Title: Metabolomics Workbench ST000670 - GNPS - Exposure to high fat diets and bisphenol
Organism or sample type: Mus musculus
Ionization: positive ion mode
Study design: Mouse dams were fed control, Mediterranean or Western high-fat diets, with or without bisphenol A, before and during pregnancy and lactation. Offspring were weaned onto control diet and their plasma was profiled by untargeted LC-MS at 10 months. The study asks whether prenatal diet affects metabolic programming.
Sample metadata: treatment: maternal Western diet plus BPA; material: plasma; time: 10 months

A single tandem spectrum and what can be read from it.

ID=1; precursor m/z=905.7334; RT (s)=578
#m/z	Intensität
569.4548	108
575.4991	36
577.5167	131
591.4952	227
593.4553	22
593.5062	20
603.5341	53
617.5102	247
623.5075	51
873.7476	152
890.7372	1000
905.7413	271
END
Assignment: Best ion formula, uncertain: C57H97N2O6+. This ion alone may not settle the call.
